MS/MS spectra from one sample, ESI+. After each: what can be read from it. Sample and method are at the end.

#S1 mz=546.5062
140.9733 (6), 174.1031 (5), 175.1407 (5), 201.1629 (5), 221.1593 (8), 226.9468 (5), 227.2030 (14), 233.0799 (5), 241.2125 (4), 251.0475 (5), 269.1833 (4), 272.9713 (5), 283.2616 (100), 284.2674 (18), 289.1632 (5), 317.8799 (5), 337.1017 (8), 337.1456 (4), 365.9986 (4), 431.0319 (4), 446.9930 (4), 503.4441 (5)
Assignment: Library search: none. Tentative formulas, best first: C32H68NO5+ 0.15. RT 746 s.

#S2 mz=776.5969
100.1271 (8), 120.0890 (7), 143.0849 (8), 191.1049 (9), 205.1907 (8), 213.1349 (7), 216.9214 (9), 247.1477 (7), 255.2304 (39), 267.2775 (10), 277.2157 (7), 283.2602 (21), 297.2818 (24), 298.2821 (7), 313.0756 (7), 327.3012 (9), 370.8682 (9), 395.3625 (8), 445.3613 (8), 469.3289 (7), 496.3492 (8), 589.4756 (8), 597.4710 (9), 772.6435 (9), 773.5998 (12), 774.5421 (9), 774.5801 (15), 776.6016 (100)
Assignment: Best ion formula, uncertain: C44H83NNaO8+. Another ion of the same compound would help confirm this. RT 751 s.

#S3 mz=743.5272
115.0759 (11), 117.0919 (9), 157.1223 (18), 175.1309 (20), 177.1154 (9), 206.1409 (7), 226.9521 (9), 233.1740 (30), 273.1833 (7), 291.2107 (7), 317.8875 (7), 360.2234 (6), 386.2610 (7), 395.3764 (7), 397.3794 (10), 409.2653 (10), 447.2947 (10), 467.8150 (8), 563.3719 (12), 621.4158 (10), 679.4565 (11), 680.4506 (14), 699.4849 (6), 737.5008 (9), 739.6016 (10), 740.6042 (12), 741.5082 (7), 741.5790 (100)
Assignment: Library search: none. No confident formula. Low-mass fragments fit 157.1223 C9H17O2+. RT 746 s.

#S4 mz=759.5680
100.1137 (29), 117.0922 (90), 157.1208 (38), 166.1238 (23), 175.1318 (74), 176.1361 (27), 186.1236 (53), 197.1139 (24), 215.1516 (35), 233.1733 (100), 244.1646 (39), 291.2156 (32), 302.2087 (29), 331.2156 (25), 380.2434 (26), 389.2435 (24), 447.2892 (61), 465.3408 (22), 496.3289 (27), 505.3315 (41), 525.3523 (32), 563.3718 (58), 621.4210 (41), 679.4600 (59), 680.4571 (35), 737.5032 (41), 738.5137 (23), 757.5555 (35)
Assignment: Best ion formula, uncertain: C42H81NO8P+. What was isolated is the M+1 isotope of that ion. RT 762 s.

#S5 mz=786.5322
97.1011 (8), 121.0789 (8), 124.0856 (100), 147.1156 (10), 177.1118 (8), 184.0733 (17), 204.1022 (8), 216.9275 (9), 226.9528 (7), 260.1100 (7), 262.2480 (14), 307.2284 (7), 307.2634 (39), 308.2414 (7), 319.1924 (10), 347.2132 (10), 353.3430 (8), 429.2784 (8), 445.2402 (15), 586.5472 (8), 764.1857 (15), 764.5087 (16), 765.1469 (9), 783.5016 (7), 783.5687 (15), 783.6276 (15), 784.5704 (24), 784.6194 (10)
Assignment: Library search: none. No confident formula. Low-mass fragments fit 147.1156 C11H15+, 97.1011 C7H13+. RT 756 s.

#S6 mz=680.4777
115.0749 (4), 175.1365 (4), 243.0969 (3), 337.1042 (44), 338.1066 (9), 365.1345 (90), 366.1385 (21), 367.1375 (3), 439.1982 (12), 440.2051 (3), 447.2939 (2), 495.2631 (77, C30H40O4P+), 496.2651 (20), 497.2716 (4), 505.3339 (2), 551.3267 (100, C34H48O4P+), 552.3312 (29), 553.3407 (8, C34H50O4P+), 607.3883 (80, C38H56O4P+ loss of C4H11N), 608.3953 (27, C38H57O4P+•), 609.3979 (7), 663.4526 (41, C42H64O4P+ loss of NH3), 664.4604 (17, C42H65O4P+•), 665.4606 (4), 677.5647 (4), 678.5944 (3)
Assignment: Likely Tris(2,4-di-tert-butylphenyl)phosphate, CC(C)(C)c1ccc(OP(=O)(Oc2ccc(C(C)(C)C)cc2C(C)(C)C)Oc2ccc(C(C)(C)C)cc2C(C)(C)C)c(C(C)(C)C)c1 (C42H63O4P, [M+NH4]+). A better scan would help confirm this. RT 757 s.
Candidates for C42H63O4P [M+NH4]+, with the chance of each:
- Tris(2,4-di-tert-butylphenyl)phosphate, CC(C)(C)c1ccc(OP(=O)(Oc2ccc(C(C)(C)C)cc2C(C)(C)C)Oc2ccc(C(C)(C)C)cc2C(C)(C)C)c(C(C)(C)C)c1 (0.75)
- other (0.25)

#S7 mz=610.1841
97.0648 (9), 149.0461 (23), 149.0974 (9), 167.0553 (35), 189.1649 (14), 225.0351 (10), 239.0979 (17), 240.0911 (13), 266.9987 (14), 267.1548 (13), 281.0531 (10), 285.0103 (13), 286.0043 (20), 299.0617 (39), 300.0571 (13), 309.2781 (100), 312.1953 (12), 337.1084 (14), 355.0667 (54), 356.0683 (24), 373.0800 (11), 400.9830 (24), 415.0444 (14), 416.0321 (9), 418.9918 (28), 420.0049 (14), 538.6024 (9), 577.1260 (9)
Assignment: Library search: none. No confident formula. Low-mass fragments fit 97.0648 C6H9O+. RT 737 s.

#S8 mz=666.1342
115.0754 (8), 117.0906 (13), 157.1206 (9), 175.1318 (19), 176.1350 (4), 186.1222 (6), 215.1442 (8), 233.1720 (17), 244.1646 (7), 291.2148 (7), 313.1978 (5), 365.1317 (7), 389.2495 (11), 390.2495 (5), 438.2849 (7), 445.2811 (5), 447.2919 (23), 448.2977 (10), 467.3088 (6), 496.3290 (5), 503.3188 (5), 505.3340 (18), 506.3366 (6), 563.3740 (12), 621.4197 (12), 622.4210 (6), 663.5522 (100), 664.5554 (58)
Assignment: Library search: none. No confident formula. Low-mass fragments fit 117.0906 C6H13O2+, 115.0754 C6H11O2+. RT 733 s.

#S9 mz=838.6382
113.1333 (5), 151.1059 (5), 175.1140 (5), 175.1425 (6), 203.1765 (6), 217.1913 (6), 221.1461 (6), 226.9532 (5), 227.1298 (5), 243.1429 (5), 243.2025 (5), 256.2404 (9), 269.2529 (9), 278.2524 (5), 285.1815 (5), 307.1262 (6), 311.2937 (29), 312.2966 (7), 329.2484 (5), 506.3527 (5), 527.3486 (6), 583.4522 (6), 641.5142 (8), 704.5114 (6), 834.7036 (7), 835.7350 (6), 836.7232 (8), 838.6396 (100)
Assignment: Best ion formula, uncertain: C46H89NNaO10+. Another ion of the same compound would help confirm this. RT 764 s.

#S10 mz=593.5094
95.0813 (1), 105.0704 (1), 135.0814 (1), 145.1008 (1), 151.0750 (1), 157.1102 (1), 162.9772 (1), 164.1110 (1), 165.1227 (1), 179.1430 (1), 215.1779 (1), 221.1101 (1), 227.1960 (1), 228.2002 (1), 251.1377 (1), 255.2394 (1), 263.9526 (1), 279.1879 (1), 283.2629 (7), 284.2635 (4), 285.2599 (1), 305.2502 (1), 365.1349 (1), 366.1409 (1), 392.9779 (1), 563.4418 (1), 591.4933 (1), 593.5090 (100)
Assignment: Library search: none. No confident formula. Low-mass fragments fit 165.1227 C6H17N2O3+, 145.1008 C11H13+, 105.0704 C8H9+. RT 733 s.

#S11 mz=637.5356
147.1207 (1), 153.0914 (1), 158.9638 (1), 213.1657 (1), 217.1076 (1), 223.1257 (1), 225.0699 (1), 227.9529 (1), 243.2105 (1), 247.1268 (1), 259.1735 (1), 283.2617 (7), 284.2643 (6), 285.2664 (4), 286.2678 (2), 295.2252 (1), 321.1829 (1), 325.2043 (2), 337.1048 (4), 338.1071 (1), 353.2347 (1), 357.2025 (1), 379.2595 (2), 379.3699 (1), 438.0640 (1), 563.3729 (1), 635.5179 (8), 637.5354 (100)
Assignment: Best ion formula, uncertain: C39H73O6+. A better scan would help confirm this. RT 729 s.

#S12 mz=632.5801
283.2617 (100, C18H35O2+), 284.2654 (13), 285.2681 (3), 319.1869 (30), 320.1988 (3), 325.2698 (2)
Assignment: Tentatively CCCCCCCCCCCCCCCC(=O)OCCOCCOCCOCCOCCCCCCCCCCCCC or a related isomer (C37H74O6, [M+NH4]+). Likely class: Fatty Acyls. RT 725 s.
Candidates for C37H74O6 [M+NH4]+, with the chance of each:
- CCCCCCCCCCCCCCCC(=O)OCCOCCOCCOCCOCCCCCCCCCCCCC (0.39)
- other (0.61)

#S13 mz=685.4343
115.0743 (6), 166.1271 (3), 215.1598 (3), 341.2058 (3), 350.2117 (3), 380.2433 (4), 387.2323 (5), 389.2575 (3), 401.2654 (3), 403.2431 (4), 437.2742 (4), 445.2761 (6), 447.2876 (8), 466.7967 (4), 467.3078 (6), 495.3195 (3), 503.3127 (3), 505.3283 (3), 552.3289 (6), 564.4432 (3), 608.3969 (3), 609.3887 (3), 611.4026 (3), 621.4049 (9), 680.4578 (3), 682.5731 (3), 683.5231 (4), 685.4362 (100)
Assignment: Composition C42H63NaO4P+; not identified further. Another ion of the same compound would help confirm this. RT 754 s.

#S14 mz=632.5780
91.0105 (7), 107.0849 (8, C8H11+), 146.9830 (6), 158.9660 (7), 164.9178 (4), 190.9206 (4), 191.0323 (5), 201.1619 (5), 211.1404 (5), 217.1388 (6), 233.0751 (8), 238.1070 (4), 243.2066 (4), 281.2474 (16, C18H33O2+), 283.2621 (100, C18H35O2+), 284.2636 (16), 289.0870 (4), 309.2799 (10), 310.2896 (4), 319.1913 (15), 320.1884 (10), 322.2006 (5), 337.1274 (4), 345.2400 (4), 359.0177 (6), 456.3367 (5), 556.2925 (4), 629.4385 (6)
Assignment: Tentatively CCCCCCCCCCCCCCCC(=O)OCCOCCOCCOCCOCCCCCCCCCCCCC or a related isomer (C37H74O6, [M+NH4]+). Likely class: Fatty Acyls. A better scan would help confirm this. RT 760 s.
Candidates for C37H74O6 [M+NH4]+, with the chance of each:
- CCCCCCCCCCCCCCCC(=O)OCCOCCOCCOCCOCCCCCCCCCCCCC (0.32)
- other (0.68)

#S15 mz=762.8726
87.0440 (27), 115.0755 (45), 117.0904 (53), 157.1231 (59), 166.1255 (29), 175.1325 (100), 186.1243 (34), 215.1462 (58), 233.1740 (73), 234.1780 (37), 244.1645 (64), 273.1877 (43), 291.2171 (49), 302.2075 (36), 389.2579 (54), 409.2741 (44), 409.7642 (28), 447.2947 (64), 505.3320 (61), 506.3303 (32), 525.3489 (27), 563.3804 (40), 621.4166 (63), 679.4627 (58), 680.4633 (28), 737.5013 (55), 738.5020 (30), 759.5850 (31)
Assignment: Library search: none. No confident formula. Low-mass fragments fit 115.0755 C6H11O2+, 87.0440 C4H7O2+. RT 765 s.

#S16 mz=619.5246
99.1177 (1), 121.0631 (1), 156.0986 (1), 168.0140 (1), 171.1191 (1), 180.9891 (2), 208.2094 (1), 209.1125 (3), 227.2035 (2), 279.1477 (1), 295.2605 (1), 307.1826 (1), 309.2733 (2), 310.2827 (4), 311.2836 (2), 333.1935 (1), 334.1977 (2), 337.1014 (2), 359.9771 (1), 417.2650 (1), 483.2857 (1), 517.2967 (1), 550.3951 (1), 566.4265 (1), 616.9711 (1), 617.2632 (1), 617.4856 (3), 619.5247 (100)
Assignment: Best ion formula, uncertain: C39H71O5+. A better scan would help confirm this. RT 745 s.

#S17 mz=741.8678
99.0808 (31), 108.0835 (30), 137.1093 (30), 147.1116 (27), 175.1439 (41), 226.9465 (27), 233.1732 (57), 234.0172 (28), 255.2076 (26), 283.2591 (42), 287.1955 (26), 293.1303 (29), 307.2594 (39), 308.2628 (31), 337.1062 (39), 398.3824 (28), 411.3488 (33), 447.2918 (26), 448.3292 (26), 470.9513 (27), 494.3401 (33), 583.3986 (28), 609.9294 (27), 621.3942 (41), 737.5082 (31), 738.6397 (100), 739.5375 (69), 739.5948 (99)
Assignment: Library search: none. No confident formula. Low-mass fragments fit 147.1116 C6H15N2O2+, 99.0808 C6H11O+. RT 753 s.

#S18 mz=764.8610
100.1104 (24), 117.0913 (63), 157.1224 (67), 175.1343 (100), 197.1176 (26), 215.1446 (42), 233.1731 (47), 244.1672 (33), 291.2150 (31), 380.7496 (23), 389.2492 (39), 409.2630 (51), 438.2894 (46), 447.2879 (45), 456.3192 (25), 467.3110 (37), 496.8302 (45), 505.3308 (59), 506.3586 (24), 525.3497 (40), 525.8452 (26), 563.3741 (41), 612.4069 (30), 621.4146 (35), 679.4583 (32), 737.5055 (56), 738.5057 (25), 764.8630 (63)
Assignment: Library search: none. No confident formula. Low-mass fragments fit 157.1224 C9H17O2+, 117.0913 C6H13O2+. RT 765 s.

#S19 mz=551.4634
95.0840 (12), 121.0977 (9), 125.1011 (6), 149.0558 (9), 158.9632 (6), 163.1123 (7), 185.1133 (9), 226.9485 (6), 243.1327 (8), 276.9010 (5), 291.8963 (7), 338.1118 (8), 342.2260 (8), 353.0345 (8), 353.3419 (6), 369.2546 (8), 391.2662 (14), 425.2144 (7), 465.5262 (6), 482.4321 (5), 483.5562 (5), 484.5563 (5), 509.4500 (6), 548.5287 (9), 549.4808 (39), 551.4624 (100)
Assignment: Composition C32H64NaO5+; not identified further. Another ion of the same compound would help confirm this. RT 745 s.

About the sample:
Sample origin: Homo sapiens
MS platform: maXis
Study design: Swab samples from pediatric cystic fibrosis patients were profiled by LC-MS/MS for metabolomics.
Clinical group: pediatric cystic fibrosis
Method: maXis LC-MS/MS
Title: Pediatric CF samples
Accession: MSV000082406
